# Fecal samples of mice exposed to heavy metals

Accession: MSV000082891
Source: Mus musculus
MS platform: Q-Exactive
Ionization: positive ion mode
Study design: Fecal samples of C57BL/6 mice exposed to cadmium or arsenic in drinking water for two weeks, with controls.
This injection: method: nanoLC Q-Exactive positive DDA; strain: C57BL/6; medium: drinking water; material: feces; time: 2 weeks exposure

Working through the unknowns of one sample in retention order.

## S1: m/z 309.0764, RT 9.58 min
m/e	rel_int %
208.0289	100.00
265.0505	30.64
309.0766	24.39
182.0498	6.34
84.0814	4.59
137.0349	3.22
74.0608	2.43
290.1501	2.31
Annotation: Ion formula probably C11H13N6O3S+. This ion alone may not settle the call.
Peaks:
- 309.0766 = precursor
- 265.0505 = C9H9N6O2S+ (C2H4O lost)
- 208.0289 = C7H6N5OS+
- 182.0498 = C6H8N5S+
- 84.0814 = C5H10N+

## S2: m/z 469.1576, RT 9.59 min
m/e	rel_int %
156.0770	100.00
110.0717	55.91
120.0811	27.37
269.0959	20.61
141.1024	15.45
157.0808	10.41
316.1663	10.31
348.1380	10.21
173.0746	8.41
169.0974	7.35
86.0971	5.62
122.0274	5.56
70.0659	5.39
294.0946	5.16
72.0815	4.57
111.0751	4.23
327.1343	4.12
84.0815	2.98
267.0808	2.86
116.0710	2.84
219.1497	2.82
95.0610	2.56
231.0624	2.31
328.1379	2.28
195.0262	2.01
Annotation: C20H29N4O5S2+; most likely C20H28N4O5S2 as [M+H]+. No structure assigned. This scan alone may not settle the call.
Peaks:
- 348.1380 = C17H22N3O3S+
- 327.1343 = C18H19N2O4+
- 316.1663 = C17H22N3O3+
- 269.0959 = C12H17N2O3S+
- 173.0746 = C7H13N2OS+
- 169.0974 = C8H13N2O2+
- 156.0770 = C6H10N3O2+
- 141.1024 = C7H13N2O+
- 122.0274 = C3H8NO2S+
- 120.0811 = C8H10N+
- 110.0717 = C5H8N3+
- 86.0971 = C5H12N+
- 72.0815 = C4H10N+
- 70.0659 = C4H8N+

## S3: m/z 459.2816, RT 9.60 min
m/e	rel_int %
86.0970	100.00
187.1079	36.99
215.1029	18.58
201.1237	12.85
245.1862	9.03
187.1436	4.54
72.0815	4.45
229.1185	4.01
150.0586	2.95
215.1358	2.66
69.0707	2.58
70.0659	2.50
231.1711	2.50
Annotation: Tentatively CCC(C)C(N)C(=O)NC(CC(C)C)C(=O)NC(CC(=O)O)C(=O)NC(C(=O)O)C(C)C or a related isomer (C21H38N4O7, [M+H]+). Likely class: Polypeptides.
Peaks:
- 245.1862 = C12H25N2O3+
- 229.1185 = C10H17N2O4+
- 215.1029 = C9H15N2O4+
- 201.1237 = C9H17N2O3+
- 187.1079 = C8H15N2O3+
- 86.0970 = C5H12N+
- 72.0815 = C4H10N+

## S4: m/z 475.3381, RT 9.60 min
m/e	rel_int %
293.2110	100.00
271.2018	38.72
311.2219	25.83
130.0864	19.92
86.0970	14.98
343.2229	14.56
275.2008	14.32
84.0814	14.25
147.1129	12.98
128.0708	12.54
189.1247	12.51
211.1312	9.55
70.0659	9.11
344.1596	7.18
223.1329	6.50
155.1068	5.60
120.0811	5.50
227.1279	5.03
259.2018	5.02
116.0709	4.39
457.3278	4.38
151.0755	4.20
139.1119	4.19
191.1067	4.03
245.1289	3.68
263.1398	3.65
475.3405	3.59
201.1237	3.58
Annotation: Ion formula probably C24H47N2O7+.
Peaks:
- 475.3405 = precursor
- 457.3278 = C24H45N2O6+ (H2O lost)
- 343.2229 = C17H31N2O5+
- 311.2219 = C18H31O4+
- 271.2018 = C14H27N2O3+
- 259.2018 = C13H27N2O3+
- 227.1279 = C12H19O4+
- 223.1329 = C13H19O3+
- 191.1067 = C12H15O2+
- 189.1247 = C8H17N2O3+
- 155.1068 = C9H15O2+
- 151.0755 = C9H11O2+
- 147.1129 = C6H15N2O2+
- 139.1119 = C9H15O+
- 130.0864 = C6H12NO2+
- 128.0708 = C6H10NO2+
- 120.0811 = C8H10N+
- 116.0709 = C5H10NO2+
- 86.0970 = C5H12N+
- 84.0814 = C5H10N+
- 70.0659 = C4H8N+

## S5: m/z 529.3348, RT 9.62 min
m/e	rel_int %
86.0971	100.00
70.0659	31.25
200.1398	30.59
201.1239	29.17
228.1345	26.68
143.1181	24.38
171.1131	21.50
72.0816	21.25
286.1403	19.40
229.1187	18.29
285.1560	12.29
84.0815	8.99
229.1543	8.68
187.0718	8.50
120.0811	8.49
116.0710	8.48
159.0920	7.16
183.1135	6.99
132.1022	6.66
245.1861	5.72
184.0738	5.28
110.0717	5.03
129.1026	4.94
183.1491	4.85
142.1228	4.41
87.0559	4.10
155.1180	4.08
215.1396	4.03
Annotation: By mass alone: 159.0920 C10H11N2+, 120.0811 C8H10N+, 116.0710 C5H10NO2+, 110.0717 C5H8N3+, 86.0971 C5H12N+, 84.0815 C5H10N+, 72.0816 C4H10N+, 70.0659 C4H8N+. Candidate ion formulas, none certain: C24H45N6O7+ (100% of fragment height).

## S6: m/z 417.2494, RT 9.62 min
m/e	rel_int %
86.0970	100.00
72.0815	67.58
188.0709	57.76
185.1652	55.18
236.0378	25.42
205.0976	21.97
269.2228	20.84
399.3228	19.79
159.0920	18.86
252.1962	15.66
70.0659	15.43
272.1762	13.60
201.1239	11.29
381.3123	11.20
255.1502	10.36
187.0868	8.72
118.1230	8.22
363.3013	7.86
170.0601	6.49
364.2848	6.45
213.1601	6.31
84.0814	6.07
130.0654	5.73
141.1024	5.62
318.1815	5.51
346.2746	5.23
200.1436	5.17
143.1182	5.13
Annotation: Tentatively CC(C)CC(NC(=O)C(N)C(C)C)C(=O)NC(Cc1c[nH]c2ccccc12)C(=O)O or a related isomer (C22H32N4O4, [M+H]+). Likely class: Polypeptides.
Peaks:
- 318.1815 = C17H24N3O3+ (C5H9NO lost)
- 272.1762 = C16H22N3O+
- 269.2228 = C15H29N2O2+
- 255.1502 = C16H19N2O+
- 252.1962 = C15H26NO2+
- 213.1601 = C11H21N2O2+
- 205.0976 = C11H13N2O2+
- 201.1239 = C9H17N2O3+
- 200.1436 = C14H18N+
- 188.0709 = C11H10NO2+
- 187.0868 = C11H11N2O+
- 185.1652 = C10H21N2O+
- 170.0601 = C11H8NO+
- 159.0920 = C10H11N2+
- 143.1182 = C7H15N2O+
- 141.1024 = C7H13N2O+
- 130.0654 = C9H8N+
- 118.1230 = C6H16NO+
- 86.0970 = C5H12N+
- 84.0814 = C5H10N+
- 72.0815 = C4H10N+
- 70.0659 = C4H8N+

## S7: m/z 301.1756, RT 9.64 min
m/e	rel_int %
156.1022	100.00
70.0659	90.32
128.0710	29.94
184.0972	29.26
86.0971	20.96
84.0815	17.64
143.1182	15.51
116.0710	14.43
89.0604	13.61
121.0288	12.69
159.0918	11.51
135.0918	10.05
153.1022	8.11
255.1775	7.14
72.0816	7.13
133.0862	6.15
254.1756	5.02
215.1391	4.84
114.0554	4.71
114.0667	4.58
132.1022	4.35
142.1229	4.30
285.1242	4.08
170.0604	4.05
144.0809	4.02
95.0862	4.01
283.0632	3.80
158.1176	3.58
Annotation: C14H25N2O5+; most likely C14H24N2O5 as [M+H]+. No structure assigned. Likely class: Carboxylic acids and derivatives.
Peaks:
- 215.1391 = C10H19N2O3+ (C4H6O2 lost)
- 184.0972 = C9H14NO3+
- 170.0604 = C11H8NO+
- 159.0918 = C10H11N2+
- 156.1022 = C8H14NO2+
- 153.1022 = C8H13N2O+
- 144.0809 = C10H10N+
- 143.1182 = C7H15N2O+
- 142.1229 = C8H16NO+
- 135.0918 = C8H11N2+
- 133.0862 = C6H13O3+
- 132.1022 = C6H14NO2+
- 128.0710 = C6H10NO2+
- 121.0288 = C7H5O2+
- 116.0710 = C5H10NO2+
- 114.0554 = C5H8NO2+
- 95.0862 = C7H11+
- 89.0604 = C4H9O2+
- 86.0971 = C5H12N+
- 84.0815 = C5H10N+
- 72.0816 = C4H10N+
- 70.0659 = C4H8N+

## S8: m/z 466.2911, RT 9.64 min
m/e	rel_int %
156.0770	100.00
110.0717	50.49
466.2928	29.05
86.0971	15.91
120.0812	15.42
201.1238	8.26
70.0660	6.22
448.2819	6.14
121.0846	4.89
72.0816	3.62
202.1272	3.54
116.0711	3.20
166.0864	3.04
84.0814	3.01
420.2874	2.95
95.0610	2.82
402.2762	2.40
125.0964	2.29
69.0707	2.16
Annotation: C24H40N3O6+; most likely C24H39N3O6 as [M+H]+. No structure assigned. Likely class: Carboxylic acids and derivatives.
Peaks:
- 466.2928 = precursor
- 448.2819 = C24H38N3O5+ (H2O lost)
- 201.1238 = C9H17N2O3+
- 156.0770 = C6H10N3O2+
- 120.0812 = C8H10N+
- 110.0717 = C5H8N3+
- 86.0971 = C5H12N+
- 70.0660 = C4H8N+
